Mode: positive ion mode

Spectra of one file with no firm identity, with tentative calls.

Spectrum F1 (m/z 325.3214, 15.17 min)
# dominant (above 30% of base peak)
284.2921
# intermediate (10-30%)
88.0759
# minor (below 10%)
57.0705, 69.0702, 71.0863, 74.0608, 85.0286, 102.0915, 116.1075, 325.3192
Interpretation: The ion is C20H41N2O+. Another ion of the same compound would help confirm this.

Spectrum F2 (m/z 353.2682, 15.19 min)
# dominant (above 30% of base peak)
165.1264, 289.2143, 335.2569
# intermediate (10-30%)
55.0551 [C4H7+], 71.0863 [C5H11+], 81.0703 [C6H9+], 93.0699 [C7H9+], 95.0863 [C7H11+], 109.0654 [C7H9O+], 261.2209 [C18H29O+ (C3H8O3 lost)]
Interpretation: Likely formula C21H36O4 ([M+H]+, ion C21H37O4+). (p = 0.75)

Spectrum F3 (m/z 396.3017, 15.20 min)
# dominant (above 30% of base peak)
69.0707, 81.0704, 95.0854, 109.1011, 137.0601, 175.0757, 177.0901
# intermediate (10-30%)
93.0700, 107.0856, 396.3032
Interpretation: Small ions: 109.1011 C8H13+, 107.0856 C8H11+, 95.0854 C7H11+, 93.0700 C7H9+, 81.0704 C6H9+, 69.0707 C5H9+.

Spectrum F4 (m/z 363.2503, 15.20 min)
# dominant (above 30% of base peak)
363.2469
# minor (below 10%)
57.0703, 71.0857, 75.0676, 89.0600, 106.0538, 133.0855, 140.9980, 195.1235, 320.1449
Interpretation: Small ions: 89.0600 C4H9O2+, 71.0857 C5H11+, 57.0703 C4H9+. Possible markers: 89.0600 (polyethylene glycol unit).

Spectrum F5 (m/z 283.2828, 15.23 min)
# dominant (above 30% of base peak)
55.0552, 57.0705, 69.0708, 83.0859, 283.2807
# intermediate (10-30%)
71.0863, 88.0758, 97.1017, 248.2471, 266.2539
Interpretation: Neutral losses: H2O + NH3 to 248.2471. Small ions: 83.0859 C6H11+, 71.0863 C5H11+, 57.0705 C4H9+.

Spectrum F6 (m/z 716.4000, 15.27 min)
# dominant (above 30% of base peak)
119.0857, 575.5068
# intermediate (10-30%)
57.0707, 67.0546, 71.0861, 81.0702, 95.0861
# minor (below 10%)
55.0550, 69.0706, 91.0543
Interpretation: Small ions: 119.0857 C9H11+, 95.0861 C7H11+, 91.0543 C7H7+, 81.0702 C6H9+, 71.0861 C5H11+, 69.0706 C5H9+, 67.0546 C5H7+, 55.0550 C4H7+.

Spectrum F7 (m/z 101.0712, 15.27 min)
# dominant (above 30% of base peak)
59.0612 [C2H7N2+ (C2H2O lost)]
# minor (below 10%)
56.0502, 57.0454, 60.0449 [C2H6NO+ (C2H3N lost)]
Interpretation: Likely formula C4H8N2O ([M+H]+, ion C4H9N2O+). (p = 0.82).
Possible structures for C4H8N2O [M+H]+ (probability): N-(1-aminoethylidene)acetamide, CC(=O)N=C(C)N 0.20 | N-(methyliminomethyl)acetamide, CN=CNC(C)=O 0.05 | something else 0.75

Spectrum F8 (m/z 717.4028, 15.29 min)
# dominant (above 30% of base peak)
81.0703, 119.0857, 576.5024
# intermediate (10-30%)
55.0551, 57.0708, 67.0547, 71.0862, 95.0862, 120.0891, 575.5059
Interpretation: Small ions: 119.0857 C9H11+, 95.0862 C7H11+, 81.0703 C6H9+, 71.0862 C5H11+, 67.0547 C5H7+.

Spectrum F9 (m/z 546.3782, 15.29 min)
# dominant (above 30% of base peak)
102.0553 [C4H8NO2+], 167.0329, 445.3326 [C28H45O4+]
# intermediate (10-30%)
56.0503 [C3H6N+], 153.0544 [C8H9O3+], 177.0547 [C10H9O3+]
# minor (below 10%)
55.0549 [C4H7+], 69.0703 [C5H9+], 139.0386 [C7H7O3+], 151.0379
Interpretation: Best ion formula, uncertain: C32H52NO6+. The call may need more than this one scan. (p = 0.54)

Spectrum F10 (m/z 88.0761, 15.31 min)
# dominant (above 30% of base peak)
88.0757 [precursor]
# minor (below 10%)
53.0392 [C4H5+ (H2O + NH3 lost)], 55.0552, 56.0502 [C3H6N+ (CH4O lost)], 60.0450 [C2H6NO+ (C2H4 lost)], 70.0657 [C4H8N+ (H2O lost)], 71.0738, 73.0526
Interpretation: Likely formula C4H9NO ([M+H]+, ion C4H10NO+). (p = 0.82).
Possible structures for C4H9NO [M+H]+ (probability): Isobutyramide, CC(C)C(N)=O 0.22 | 1-hydroxy-2,2-dimethylaziridine, CC1(C)CN1O 0.10 | butanal oxime, CCCC=NO 0.09 | 1-imino-2-methylpropan-2-ol, CC(C)(O)C=N 0.08 | 2-(1-Aziridinyl)ethanol, OCCN1CC1 0.04 | something else 0.47

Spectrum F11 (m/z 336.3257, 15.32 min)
# dominant (above 30% of base peak)
55.0549 [C4H7+], 67.0549 [C5H7+], 69.0703 [C5H9+], 81.0705 [C6H9+], 83.0860 [C6H11+], 95.0856 [C7H11+], 97.1019 [C7H13+], 109.1013 [C8H13+], 319.2990 [C22H39O+ (NH3 lost)], 336.3256 [precursor]
Interpretation: Tentatively the lipid FA 22:2 amide (C22H41NO, [M+H]+). (p = 0.61)

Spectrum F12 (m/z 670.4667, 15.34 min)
# dominant (above 30% of base peak)
119.0857 [C9H11+]
# minor (below 10%)
69.0342, 83.0498, 91.0544 [C7H7+], 107.0856, 111.0439, 129.0540, 133.0649, 135.0805, 653.4359
Interpretation: Best ion formula, uncertain: C40H64NO7+. (p = 0.77)

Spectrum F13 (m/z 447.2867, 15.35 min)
# dominant (above 30% of base peak)
187.0360 [C9H8NaO3+], 447.2892 [precursor]
# minor (below 10%)
57.0706 [C4H9+], 69.0831, 70.0655, 71.0861, 106.0650, 139.0396 [C7H7O3+], 228.0622, 384.3823
Interpretation: Likely formula C28H40O3 ([M+Na]+, ion C28H40NaO3+). Another ion of the same compound would help confirm this. (p = 0.86)

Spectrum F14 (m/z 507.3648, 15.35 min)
# dominant (above 30% of base peak)
507.3657 [precursor]
# minor (below 10%)
57.0705 [C4H9+], 67.0550 [C5H7+], 71.0860 [C5H11+], 81.0706 [C6H9+], 89.0601, 109.1012 [C8H13+], 133.0859, 195.0999 [C9H16NaO3+], 251.1244
Interpretation: Likely formula C28H52O6 ([M+Na]+, ion C28H52NaO6+). (p = 0.83)

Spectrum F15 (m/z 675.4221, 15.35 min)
# dominant (above 30% of base peak)
675.4258 [precursor]
# minor (below 10%)
57.0704 [C4H9+], 59.0500 [C3H7O+], 67.0547 [C5H7+], 71.0863 [C5H11+], 75.0485, 81.0704 [C6H9+], 89.0599, 107.0857 [C8H11+], 119.0859 [C9H11+]
Interpretation: Best ion formula, uncertain: C40H60NaO7+. Another ion of the same compound would help confirm this. (p = 0.75)
